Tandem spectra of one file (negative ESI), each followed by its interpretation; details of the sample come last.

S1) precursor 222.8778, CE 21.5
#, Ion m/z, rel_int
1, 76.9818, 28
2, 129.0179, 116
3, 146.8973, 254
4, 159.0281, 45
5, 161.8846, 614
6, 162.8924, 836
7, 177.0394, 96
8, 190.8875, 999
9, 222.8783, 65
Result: Likely inorganic or metal-containing ion. Elutes at 1372 s.

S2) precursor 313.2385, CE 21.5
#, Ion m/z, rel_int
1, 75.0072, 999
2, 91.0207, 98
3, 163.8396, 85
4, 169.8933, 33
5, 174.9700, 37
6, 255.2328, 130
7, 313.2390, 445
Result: Ion C18H33O4-, likely [M-H]- of C18H34O4; structure open. Some main peaks are unassigned, so the spectrum may be mixed. Elutes at 1375 s.

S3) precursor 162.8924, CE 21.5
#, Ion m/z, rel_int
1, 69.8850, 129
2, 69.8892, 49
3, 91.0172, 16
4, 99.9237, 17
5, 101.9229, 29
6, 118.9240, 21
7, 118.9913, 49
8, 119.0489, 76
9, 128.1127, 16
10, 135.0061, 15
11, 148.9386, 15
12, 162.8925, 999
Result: Likely inorganic or metal-containing ion. Elutes at 1375 s.

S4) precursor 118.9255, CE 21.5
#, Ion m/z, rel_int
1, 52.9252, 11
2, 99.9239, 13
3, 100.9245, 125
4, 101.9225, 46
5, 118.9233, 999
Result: Likely inorganic or metal-containing ion. The spectrum may be mixed. Elutes at 1373 s.

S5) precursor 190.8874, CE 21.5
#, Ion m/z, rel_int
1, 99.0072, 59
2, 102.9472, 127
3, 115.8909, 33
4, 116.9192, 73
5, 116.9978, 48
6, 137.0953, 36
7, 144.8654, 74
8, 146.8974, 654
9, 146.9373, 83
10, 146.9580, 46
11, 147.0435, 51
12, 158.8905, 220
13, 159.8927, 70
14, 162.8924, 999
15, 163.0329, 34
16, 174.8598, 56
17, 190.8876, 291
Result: Likely inorganic or metal-containing ion. Elutes at 1372 s.

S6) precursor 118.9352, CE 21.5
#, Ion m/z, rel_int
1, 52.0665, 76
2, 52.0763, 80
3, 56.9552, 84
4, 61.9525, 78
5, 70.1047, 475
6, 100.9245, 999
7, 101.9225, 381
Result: Likely inorganic or metal-containing ion. A better scan would help confirm this. The spectrum may be mixed. Elutes at 1376 s.

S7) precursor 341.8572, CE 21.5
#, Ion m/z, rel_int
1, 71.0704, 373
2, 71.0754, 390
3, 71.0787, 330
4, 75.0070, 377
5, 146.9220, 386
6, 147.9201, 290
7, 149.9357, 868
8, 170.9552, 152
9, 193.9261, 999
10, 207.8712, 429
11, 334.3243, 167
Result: Likely inorganic or metal-containing ion. Elutes at 1373 s.

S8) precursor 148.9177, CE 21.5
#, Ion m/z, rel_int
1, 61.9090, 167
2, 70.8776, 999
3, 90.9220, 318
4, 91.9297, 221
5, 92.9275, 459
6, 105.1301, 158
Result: Likely inorganic or metal-containing ion. The spectrum may be mixed. Elutes at 1372 s.

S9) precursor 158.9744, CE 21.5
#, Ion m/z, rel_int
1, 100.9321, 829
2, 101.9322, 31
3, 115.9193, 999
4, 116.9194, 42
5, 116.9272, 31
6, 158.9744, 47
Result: Likely inorganic or metal-containing ion. Elutes at 1376 s.

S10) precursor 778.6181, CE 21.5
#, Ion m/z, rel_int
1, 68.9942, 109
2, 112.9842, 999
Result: Best ion formula, uncertain: C44H85NNaO8-. Another ion of the same compound would help confirm this. Elutes at 1376 s.

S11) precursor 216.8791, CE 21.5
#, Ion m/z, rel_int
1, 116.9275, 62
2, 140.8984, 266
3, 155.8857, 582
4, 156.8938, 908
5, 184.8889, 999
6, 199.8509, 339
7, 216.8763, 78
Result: Likely inorganic or metal-containing ion. Elutes at 1375 s.

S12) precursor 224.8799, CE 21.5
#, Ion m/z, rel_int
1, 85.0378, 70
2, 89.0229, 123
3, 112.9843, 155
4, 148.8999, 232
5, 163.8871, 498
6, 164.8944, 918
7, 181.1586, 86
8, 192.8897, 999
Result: Likely inorganic or metal-containing ion. The spectrum may be mixed. Elutes at 1372 s.

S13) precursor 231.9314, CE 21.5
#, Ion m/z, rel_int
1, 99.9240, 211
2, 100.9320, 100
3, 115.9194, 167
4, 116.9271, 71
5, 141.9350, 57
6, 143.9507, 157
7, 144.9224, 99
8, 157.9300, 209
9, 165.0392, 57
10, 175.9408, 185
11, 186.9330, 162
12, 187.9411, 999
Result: Likely inorganic or metal-containing ion. Elutes at 1375 s.

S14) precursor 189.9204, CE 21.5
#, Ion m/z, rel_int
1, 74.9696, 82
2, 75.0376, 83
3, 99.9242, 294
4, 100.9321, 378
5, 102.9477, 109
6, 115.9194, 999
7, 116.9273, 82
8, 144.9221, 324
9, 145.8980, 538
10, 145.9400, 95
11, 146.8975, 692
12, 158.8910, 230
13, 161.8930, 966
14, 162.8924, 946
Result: Likely inorganic or metal-containing ion. Elutes at 1375 s.

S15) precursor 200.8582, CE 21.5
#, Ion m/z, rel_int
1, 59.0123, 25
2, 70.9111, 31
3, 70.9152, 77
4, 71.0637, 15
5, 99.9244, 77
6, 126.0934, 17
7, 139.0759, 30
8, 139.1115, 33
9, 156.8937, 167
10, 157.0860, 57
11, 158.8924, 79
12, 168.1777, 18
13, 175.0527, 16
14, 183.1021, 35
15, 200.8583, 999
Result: Likely inorganic or metal-containing ion. The spectrum may be mixed. Elutes at 1376 s.

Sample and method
Species: Solanum lycopersicum
Instrument: Thermo Q Exactive Plus Orbitrap
Preparation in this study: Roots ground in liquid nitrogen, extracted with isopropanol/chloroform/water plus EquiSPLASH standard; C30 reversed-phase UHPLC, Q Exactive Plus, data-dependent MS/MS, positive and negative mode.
Treatment: control (no waterlogging)
Material: roots
Method: C30 reversed phase, negative mode
Strain: Moneymaker
Extract: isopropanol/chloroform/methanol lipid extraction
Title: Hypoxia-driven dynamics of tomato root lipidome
